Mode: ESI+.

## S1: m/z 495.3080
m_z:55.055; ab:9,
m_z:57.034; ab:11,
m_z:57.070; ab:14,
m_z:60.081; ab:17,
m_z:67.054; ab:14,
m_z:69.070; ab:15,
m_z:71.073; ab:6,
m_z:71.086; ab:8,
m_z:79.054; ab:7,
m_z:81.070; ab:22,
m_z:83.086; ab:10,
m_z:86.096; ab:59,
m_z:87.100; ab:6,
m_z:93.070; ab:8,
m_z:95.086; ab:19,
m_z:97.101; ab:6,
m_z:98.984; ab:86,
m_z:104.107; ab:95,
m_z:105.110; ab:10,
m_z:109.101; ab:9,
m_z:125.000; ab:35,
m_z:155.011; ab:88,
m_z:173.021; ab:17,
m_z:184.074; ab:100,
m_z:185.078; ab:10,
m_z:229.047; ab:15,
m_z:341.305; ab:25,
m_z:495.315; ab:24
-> Small ions: 109.101 C8H13+, 104.107 C5H14NO+, 97.101 C7H13+, 95.086 C7H11+, 93.070 C7H9+, 86.096 C5H12N+, 83.086 C6H11+, 81.070 C6H9+, 79.054 C6H7+, 71.086 C5H11+, 69.070 C5H9+, 67.054 C5H7+, 60.081 C3H10N+, 57.070 C4H9+, 57.034 C3H5O+, 55.055 C4H7+. Often a marker: 104.107 (choline); isomers are possible. No formula scored well. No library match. RT 7.0 min.

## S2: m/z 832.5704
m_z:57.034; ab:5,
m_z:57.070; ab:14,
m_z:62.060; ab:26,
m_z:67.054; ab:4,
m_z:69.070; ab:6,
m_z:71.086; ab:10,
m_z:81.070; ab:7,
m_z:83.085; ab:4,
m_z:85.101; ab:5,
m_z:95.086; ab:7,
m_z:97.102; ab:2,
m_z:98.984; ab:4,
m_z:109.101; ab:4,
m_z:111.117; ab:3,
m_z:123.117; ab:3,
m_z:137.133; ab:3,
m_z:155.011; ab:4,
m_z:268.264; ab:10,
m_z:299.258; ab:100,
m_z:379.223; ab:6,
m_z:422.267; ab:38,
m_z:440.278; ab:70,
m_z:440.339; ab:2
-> Small ions: 95.086 C7H11+, 85.101 C6H13+, 81.070 C6H9+, 71.086 C5H11+, 69.070 C5H9+, 62.060 C2H8NO+, 57.070 C4H9+. No formula scored well. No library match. RT 7.0 min.

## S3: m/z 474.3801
m_z:55.055; ab:2,
m_z:60.081; ab:11; ann:C3H10N+,
m_z:73.029; ab:7; ann:C3H5O2+,
m_z:86.096; ab:6; ann:C5H12N+,
m_z:104.107; ab:100; ann:C5H14NO+,
m_z:128.107; ab:5; ann:C7H14NO+,
m_z:132.102; ab:13; ann:C6H14NO2+,
m_z:438.300; ab:12,
m_z:456.309; ab:4,
m_z:474.380; ab:56; ann:C26H52NO6+ (precursor)
-> Ion formula probably C26H52NO6+. RT 7.0 min.

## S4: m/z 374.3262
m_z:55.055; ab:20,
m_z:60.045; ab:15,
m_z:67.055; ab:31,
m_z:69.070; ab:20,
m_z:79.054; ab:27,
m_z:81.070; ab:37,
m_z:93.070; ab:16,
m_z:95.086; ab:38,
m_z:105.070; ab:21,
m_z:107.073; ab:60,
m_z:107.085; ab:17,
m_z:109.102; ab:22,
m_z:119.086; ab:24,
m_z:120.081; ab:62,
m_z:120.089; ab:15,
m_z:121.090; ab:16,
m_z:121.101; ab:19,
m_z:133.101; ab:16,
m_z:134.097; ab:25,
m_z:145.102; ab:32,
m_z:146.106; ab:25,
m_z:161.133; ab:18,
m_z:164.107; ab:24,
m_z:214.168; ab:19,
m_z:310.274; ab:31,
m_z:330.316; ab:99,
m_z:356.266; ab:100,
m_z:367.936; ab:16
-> Small ions: 164.107 C10H14NO+, 161.133 C12H17+, 145.102 C11H13+, 134.097 C9H12N+, 133.101 C10H13+, 121.101 C9H13+, 120.081 C8H10N+, 119.086 C9H11+, 109.102 C8H13+, 107.085 C8H11+, 105.070 C8H9+, 95.086 C7H11+, 93.070 C7H9+, 81.070 C6H9+, 79.054 C6H7+, 69.070 C5H9+, 67.055 C5H7+, 60.045 C2H6NO+, 55.055 C4H7+. Often a marker: 120.081 (phenylalanine immonium); isomers are possible. No formula scored well. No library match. RT 7.0 min.

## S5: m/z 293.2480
m_z:55.055; ab:13; ann:C4H7+,
m_z:67.054; ab:78; ann:C5H7+,
m_z:69.070; ab:10; ann:C5H9+,
m_z:79.054; ab:15; ann:C6H7+,
m_z:81.070; ab:100; ann:C6H9+,
m_z:83.086; ab:12; ann:C6H11+,
m_z:91.054; ab:8; ann:C7H7+,
m_z:93.070; ab:16; ann:C7H9+,
m_z:95.086; ab:84; ann:C7H11+,
m_z:97.101; ab:7; ann:C7H13+,
m_z:105.070; ab:7; ann:C8H9+,
m_z:107.086; ab:10; ann:C8H11+,
m_z:109.101; ab:42; ann:C8H13+,
m_z:119.086; ab:6; ann:C9H11+,
m_z:121.101; ab:14; ann:C9H13+,
m_z:123.117; ab:18; ann:C9H15+,
m_z:131.085; ab:4; ann:C10H11+,
m_z:133.101; ab:7; ann:C10H13+,
m_z:135.117; ab:8; ann:C10H15+,
m_z:137.133; ab:9; ann:C10H17+,
m_z:147.117; ab:12; ann:C11H15+,
m_z:149.133; ab:4; ann:C11H17+,
m_z:151.112; ab:5; ann:C10H15O+,
m_z:161.133; ab:7; ann:C12H17+,
m_z:165.127; ab:6; ann:C11H17O+,
m_z:243.211; ab:12; ann:C18H27+ loss of CH6O2,
m_z:261.222; ab:15; ann:C18H29O+ loss of CH4O,
m_z:293.249; ab:15; ann:C19H33O2+ (precursor)
-> Tentatively the lipid FA 18:3 methyl ester (C19H32O2, [M+H]+). RT 7.1 min.

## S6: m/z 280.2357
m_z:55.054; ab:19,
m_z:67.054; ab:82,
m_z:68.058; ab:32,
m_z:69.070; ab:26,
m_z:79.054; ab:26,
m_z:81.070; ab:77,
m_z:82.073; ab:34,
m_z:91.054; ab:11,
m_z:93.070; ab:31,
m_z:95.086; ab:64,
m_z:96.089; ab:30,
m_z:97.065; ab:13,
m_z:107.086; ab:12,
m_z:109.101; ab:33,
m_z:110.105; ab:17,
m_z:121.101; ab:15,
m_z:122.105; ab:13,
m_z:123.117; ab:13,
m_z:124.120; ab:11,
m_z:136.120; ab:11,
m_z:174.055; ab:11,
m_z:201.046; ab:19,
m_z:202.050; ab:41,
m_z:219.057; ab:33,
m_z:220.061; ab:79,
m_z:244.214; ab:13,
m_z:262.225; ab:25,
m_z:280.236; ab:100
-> Ion formula C18H31O2+; adduct and structure open. The selected precursor is its M+1 isotope peak. RT 7.1 min.

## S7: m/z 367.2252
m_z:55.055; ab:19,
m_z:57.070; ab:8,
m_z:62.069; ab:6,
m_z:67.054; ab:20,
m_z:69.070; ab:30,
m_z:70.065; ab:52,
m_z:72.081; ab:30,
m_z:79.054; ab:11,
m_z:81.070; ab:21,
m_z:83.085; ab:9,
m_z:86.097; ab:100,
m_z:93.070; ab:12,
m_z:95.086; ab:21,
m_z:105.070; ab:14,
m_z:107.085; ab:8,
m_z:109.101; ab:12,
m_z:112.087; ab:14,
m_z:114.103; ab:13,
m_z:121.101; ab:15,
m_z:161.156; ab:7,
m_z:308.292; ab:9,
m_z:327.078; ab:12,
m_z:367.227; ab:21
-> Small ions: 121.101 C9H13+, 109.101 C8H13+, 107.085 C8H11+, 105.070 C8H9+, 95.086 C7H11+, 93.070 C7H9+, 86.097 C5H12N+, 83.085 C6H11+, 81.070 C6H9+, 79.054 C6H7+, 72.081 C4H10N+, 70.065 C4H8N+, 69.070 C5H9+, 67.054 C5H7+, 57.070 C4H9+, 55.055 C4H7+. Often a marker: 86.097 (leucine or isoleucine immonium), 70.065 (proline immonium); isomers are possible. No formula scored well. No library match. RT 7.1 min.

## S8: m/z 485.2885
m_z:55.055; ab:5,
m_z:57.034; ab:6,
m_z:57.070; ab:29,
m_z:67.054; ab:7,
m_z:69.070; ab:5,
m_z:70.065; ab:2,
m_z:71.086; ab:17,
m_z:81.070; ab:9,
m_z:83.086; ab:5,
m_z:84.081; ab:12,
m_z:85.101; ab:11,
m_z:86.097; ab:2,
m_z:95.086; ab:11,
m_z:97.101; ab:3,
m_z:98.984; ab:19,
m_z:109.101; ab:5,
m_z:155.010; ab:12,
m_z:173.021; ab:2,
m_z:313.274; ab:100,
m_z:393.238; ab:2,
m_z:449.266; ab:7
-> Small ions: 109.101 C8H13+, 95.086 C7H11+, 85.101 C6H13+, 84.081 C5H10N+, 83.086 C6H11+, 81.070 C6H9+, 71.086 C5H11+, 69.070 C5H9+, 67.054 C5H7+, 57.070 C4H9+, 57.034 C3H5O+. No formula scored well. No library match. RT 7.1 min.

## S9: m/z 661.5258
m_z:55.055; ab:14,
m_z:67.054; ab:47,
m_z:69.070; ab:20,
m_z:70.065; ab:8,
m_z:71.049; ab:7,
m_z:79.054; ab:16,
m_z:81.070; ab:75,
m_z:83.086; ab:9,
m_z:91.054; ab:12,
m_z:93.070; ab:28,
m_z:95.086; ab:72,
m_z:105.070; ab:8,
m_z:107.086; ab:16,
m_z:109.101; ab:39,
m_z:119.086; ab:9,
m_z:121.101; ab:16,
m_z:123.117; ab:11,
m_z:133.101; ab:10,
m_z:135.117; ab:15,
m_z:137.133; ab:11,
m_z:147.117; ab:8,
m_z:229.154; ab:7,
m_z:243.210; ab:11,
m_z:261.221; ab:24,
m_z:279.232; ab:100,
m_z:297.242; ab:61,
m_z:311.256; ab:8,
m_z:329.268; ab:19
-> Ranked ion formulas (unconfirmed): C37H73O9+ (100% of fragment height). Top candidate: [M+H]+ of C37H72O9. Under C37H73O9+: assigned ions: 329.268 C19H37O4+, 297.242 C18H33O3+, 279.232 C18H31O2+, 261.221 C18H29O+, 243.210 C18H27+, 147.117 C11H15+, 137.133 C10H17+, 135.117 C10H15+, 133.101 C10H13+, 123.117 C9H15+, 121.101 C9H13+, 119.086 C9H11+, 109.101 C8H13+, 107.086 C8H11+, 105.070 C8H9+, 95.086 C7H11+, 93.070 C7H9+, 91.054 C7H7+, 83.086 C6H11+, 81.070 C6H9+, 79.054 C6H7+, 71.049 C4H7O+, 69.070 C5H9+, 67.054 C5H7+, 55.055 C4H7+. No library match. RT 7.1 min.

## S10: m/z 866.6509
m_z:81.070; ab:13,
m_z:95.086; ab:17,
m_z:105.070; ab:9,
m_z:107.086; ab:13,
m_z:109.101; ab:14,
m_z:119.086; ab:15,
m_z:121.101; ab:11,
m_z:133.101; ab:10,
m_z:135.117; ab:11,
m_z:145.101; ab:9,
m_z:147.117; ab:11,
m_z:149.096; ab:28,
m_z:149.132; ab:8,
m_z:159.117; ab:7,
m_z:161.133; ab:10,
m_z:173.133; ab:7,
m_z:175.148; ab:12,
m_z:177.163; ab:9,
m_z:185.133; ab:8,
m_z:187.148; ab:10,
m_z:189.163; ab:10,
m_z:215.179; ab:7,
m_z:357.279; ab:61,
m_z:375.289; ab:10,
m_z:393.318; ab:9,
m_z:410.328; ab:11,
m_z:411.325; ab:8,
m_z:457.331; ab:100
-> Small ions: 173.133 C13H17+, 161.133 C12H17+, 159.117 C12H15+, 149.132 C11H17+, 149.096 C10H13O+, 147.117 C11H15+, 145.101 C11H13+, 135.117 C10H15+, 133.101 C10H13+, 121.101 C9H13+, 119.086 C9H11+, 109.101 C8H13+, 107.086 C8H11+, 105.070 C8H9+, 95.086 C7H11+, 81.070 C6H9+. No formula scored well. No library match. RT 7.1 min.

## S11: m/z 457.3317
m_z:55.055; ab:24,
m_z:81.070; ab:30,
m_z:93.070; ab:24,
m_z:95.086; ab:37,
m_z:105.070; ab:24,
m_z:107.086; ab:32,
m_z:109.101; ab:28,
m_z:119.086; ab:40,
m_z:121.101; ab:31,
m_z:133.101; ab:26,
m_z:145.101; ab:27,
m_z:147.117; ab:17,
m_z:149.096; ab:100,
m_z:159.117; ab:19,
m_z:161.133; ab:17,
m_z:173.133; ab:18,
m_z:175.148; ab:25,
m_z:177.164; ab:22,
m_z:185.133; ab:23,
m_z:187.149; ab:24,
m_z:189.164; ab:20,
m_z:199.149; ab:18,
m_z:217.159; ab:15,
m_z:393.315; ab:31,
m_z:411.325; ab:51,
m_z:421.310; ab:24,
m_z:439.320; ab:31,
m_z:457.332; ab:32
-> Neutral losses: H2O to 439.320, 2 H2O to 421.310, CH2O2 to 411.325, CH2O2 + H2O to 393.315. Small ions: 173.133 C13H17+, 161.133 C12H17+, 159.117 C12H15+, 149.096 C10H13O+, 147.117 C11H15+, 145.101 C11H13+, 133.101 C10H13+, 121.101 C9H13+, 119.086 C9H11+, 109.101 C8H13+, 107.086 C8H11+, 105.070 C8H9+, 95.086 C7H11+, 93.070 C7H9+, 81.070 C6H9+, 55.055 C4H7+. No formula scored well. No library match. RT 7.1 min.

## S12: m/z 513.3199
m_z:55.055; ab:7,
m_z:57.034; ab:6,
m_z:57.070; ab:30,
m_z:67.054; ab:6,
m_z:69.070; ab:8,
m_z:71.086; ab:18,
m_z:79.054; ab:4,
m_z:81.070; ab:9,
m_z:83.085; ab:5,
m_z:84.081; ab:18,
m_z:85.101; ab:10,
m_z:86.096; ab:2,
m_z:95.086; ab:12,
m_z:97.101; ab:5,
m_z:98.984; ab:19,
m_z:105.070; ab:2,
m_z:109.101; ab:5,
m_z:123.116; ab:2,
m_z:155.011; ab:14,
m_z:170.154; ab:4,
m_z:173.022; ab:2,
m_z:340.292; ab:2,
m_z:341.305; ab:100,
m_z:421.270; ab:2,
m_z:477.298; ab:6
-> Small ions: 109.101 C8H13+, 97.101 C7H13+, 95.086 C7H11+, 85.101 C6H13+, 84.081 C5H10N+, 81.070 C6H9+, 71.086 C5H11+, 69.070 C5H9+, 67.054 C5H7+, 57.070 C4H9+, 57.034 C3H5O+, 55.055 C4H7+. Often a marker: 84.081 (lysine or pipecolate immonium); isomers are possible. No formula scored well. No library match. RT 7.2 min.

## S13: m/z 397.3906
m_z:55.054; ab:3; ann:C4H7+,
m_z:57.070; ab:11; ann:C4H9+,
m_z:60.056; ab:1,
m_z:67.054; ab:2; ann:C5H7+,
m_z:69.070; ab:3; ann:C5H9+,
m_z:70.065; ab:3; ann:C4H8N+,
m_z:71.086; ab:8; ann:C5H11+,
m_z:72.081; ab:36; ann:C4H10N+,
m_z:79.054; ab:1,
m_z:81.070; ab:5; ann:C6H9+,
m_z:83.085; ab:2; ann:C6H11+,
m_z:85.101; ab:3; ann:C6H13+,
m_z:86.096; ab:1,
m_z:95.086; ab:7; ann:C7H11+,
m_z:97.076; ab:7; ann:C5H9N2+,
m_z:97.101; ab:2; ann:C7H13+,
m_z:107.085; ab:1,
m_z:109.101; ab:3; ann:C8H13+,
m_z:114.103; ab:29; ann:C5H12N3+,
m_z:115.087; ab:4; ann:C5H11N2O+,
m_z:128.107; ab:1,
m_z:215.139; ab:1,
m_z:267.270; ab:1,
m_z:284.294; ab:2,
m_z:337.357; ab:10; ann:C22H45N2+ loss of CH4N2O,
m_z:338.341; ab:28; ann:C22H44NO+ loss of CH5N3,
m_z:380.363; ab:9; ann:C23H46N3O+ loss of NH3,
m_z:397.390; ab:100; ann:C23H49N4O+ (precursor)
-> [M+H]+ of C23H48N4O; a weak lead is 5-(diaminomethylideneamino)-N-heptadecylpentanamide, CCCCCCCCCCCCCCCCCNC(=O)CCCCN=C(N)N or something close to it. RT 7.2 min.

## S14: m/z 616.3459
m_z:57.070; ab:2,
m_z:58.065; ab:4; ann:C3H8N+,
m_z:62.060; ab:16; ann:C2H8NO+,
m_z:81.034; ab:8; ann:C5H5O+,
m_z:81.070; ab:4,
m_z:86.060; ab:14; ann:C4H8NO+,
m_z:97.029; ab:3,
m_z:98.984; ab:22; ann:H4O4P+,
m_z:99.044; ab:3,
m_z:109.028; ab:16; ann:C6H5O2+,
m_z:126.022; ab:4,
m_z:127.039; ab:6; ann:C6H7O3+,
m_z:128.018; ab:2,
m_z:142.027; ab:5; ann:C2H9NO4P+,
m_z:152.071; ab:3,
m_z:171.005; ab:3,
m_z:184.037; ab:5; ann:C4H11NO5P+,
m_z:207.006; ab:14; ann:C6H8O6P+,
m_z:209.133; ab:2,
m_z:225.016; ab:9; ann:C6H10O7P+,
m_z:243.026; ab:12; ann:C6H12O8P+,
m_z:268.058; ab:11; ann:C8H15NO7P+,
m_z:282.279; ab:5; ann:C18H36NO+,
m_z:286.069; ab:100; ann:C8H17NO8P+,
m_z:313.274; ab:11; ann:C19H37O3+,
m_z:463.269; ab:2,
m_z:464.268; ab:3,
m_z:598.335; ab:3
-> Ion formula probably C27H55NO12P+. RT 7.2 min.

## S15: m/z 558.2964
m_z:60.081; ab:3,
m_z:71.073; ab:5,
m_z:84.081; ab:3,
m_z:86.097; ab:24; ann:C5H12N+,
m_z:104.107; ab:100; ann:C5H14NO+,
m_z:341.305; ab:2,
m_z:499.222; ab:25; ann:C23H41KO7P+ loss of C3H9N,
m_z:558.295; ab:16; ann:C26H50KNO7P+ (precursor)
-> Tentatively the lipid LPC 18:2 (C26H50NO7P, [M+K]+). RT 7.2 min.

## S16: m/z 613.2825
m_z:81.070; ab:11; ann:C6H9+,
m_z:93.070; ab:7; ann:C7H9+,
m_z:95.086; ab:9; ann:C7H11+,
m_z:105.070; ab:11; ann:C8H9+,
m_z:107.086; ab:12; ann:C8H11+,
m_z:119.086; ab:11; ann:C9H11+,
m_z:126.022; ab:70; ann:C2H8NO3S+,
m_z:131.086; ab:8; ann:C10H11+,
m_z:133.102; ab:9; ann:C10H13+,
m_z:145.101; ab:12; ann:C11H13+,
m_z:147.117; ab:7; ann:C11H15+,
m_z:157.102; ab:13; ann:C12H13+,
m_z:159.117; ab:13; ann:C12H15+,
m_z:171.117; ab:8; ann:C13H15+,
m_z:183.117; ab:8; ann:C14H15+,
m_z:185.133; ab:11; ann:C14H17+,
m_z:199.149; ab:13; ann:C15H19+,
m_z:208.064; ab:13; ann:C7H14NO4S+,
m_z:209.133; ab:23,
m_z:213.164; ab:11; ann:C16H21+,
m_z:227.143; ab:15; ann:C16H19O+,
m_z:227.179; ab:8; ann:C17H23+,
m_z:319.243; ab:20,
m_z:337.253; ab:33,
m_z:462.267; ab:100,
m_z:480.278; ab:62,
m_z:498.288; ab:42,
m_z:516.298; ab:17; ann:C26H46NO7S+ loss of H3NO3S
-> [M+NH4]+ of C26H45NO10S2; a weak lead is 3-Sulfocholyltaurine, CC(CCC(=O)NCCS(=O)(=O)O)C1CCC2C3C(O)CC4CC(OS(=O)(=O)O)CCC4(C)C3CC(O)C12C or something close to it. RT 7.2 min.
Ranked candidates for C26H45NO10S2 [M+NH4]+: 3-Sulfocholyltaurine, CC(CCC(=O)NCCS(=O)(=O)O)C1CCC2C3C(O)CC4CC(OS(=O)(=O)O)CCC4(C)C3CC(O)C12C 0.26; CC(CCC(=O)NCCS(=O)(=O)O)C1CCC2C3C(OS(=O)(=O)O)CC4CC(O)CCC4(C)C3CC(O)C12C 0.16; none of these 0.58

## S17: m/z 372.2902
m_z:55.055; ab:10; ann:C4H7+,
m_z:67.054; ab:22; ann:C5H7+,
m_z:72.044; ab:100; ann:C3H6NO+,
m_z:79.054; ab:38; ann:C6H7+,
m_z:81.070; ab:19; ann:C6H9+,
m_z:91.054; ab:49; ann:C7H7+,
m_z:93.070; ab:26; ann:C7H9+,
m_z:95.086; ab:13; ann:C7H11+,
m_z:100.076; ab:5; ann:C5H10NO+,
m_z:105.070; ab:31; ann:C8H9+,
m_z:107.086; ab:11; ann:C8H11+,
m_z:114.092; ab:14; ann:C6H12NO+,
m_z:117.070; ab:23; ann:C9H9+,
m_z:119.086; ab:16; ann:C9H11+,
m_z:121.101; ab:8; ann:C9H13+,
m_z:128.107; ab:5; ann:C7H14NO+,
m_z:129.070; ab:13; ann:C10H9+,
m_z:131.086; ab:25; ann:C10H11+,
m_z:133.101; ab:10; ann:C10H13+,
m_z:143.086; ab:11; ann:C11H11+,
m_z:145.101; ab:15; ann:C11H13+,
m_z:147.117; ab:6; ann:C11H15+,
m_z:149.096; ab:6; ann:C10H13O+,
m_z:157.101; ab:7; ann:C12H13+,
m_z:159.117; ab:7; ann:C12H15+,
m_z:171.117; ab:7; ann:C13H15+,
m_z:312.328; ab:11,
m_z:372.288; ab:33; ann:C24H38NO2+ (precursor)
-> Ion C24H38NO2+, likely [M+H]+ of C24H37NO2; structure open. RT 7.2 min.

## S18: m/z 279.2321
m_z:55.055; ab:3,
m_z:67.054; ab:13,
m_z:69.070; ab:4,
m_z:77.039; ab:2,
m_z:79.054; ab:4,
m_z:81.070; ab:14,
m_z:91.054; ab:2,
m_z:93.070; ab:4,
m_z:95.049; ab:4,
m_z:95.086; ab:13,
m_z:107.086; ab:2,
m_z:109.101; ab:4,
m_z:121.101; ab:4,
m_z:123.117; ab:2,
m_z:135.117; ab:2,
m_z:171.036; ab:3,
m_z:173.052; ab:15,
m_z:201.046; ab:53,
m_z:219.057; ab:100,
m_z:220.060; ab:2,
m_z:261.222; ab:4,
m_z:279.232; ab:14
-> Ion formula C18H31O2+; adduct and structure open. May be an in-source fragment. RT 7.2 min.

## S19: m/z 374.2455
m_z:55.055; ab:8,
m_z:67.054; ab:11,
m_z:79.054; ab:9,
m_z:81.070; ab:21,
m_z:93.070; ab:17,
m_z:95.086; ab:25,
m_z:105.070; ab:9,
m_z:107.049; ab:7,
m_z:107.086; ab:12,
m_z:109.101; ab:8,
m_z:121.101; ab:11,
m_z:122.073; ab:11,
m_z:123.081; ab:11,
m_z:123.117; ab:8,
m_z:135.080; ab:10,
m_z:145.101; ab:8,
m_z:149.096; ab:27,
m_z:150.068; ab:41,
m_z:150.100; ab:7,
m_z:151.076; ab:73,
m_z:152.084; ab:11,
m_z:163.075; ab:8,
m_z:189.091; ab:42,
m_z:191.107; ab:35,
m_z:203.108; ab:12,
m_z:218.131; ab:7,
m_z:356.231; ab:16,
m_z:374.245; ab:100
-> Ranked ion formulas (unconfirmed): C21H32N3O3+ (95% of fragment height). Top candidate: [M+H]+ of C21H31N3O3. Under C21H32N3O3+: main product ions: 203.108 C13H15O2+, 191.107 C12H15O2+, 189.091 C12H13O2+, 163.075 C10H11O2+, 151.076 C9H11O2+, 149.096 C10H13O+, 145.101 C11H13+, 135.080 C9H11O+, 123.117 C9H15+, 123.081 C8H11O+, 121.101 C9H13+, 109.101 C8H13+, 107.086 C8H11+, 107.049 C7H7O+, 105.070 C8H9+, 95.086 C7H11+, 93.070 C7H9+, 81.070 C6H9+, 79.054 C6H7+, 67.054 C5H7+, 55.055 C4H7+. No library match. RT 7.3 min.

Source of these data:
Species: Mus musculus
Acquired on: Q Exactive
Method: Q Exactive
Strain: C57BL/6J
Material: feces
Study: Hyperglycemic Gut Antibiotic Resilience
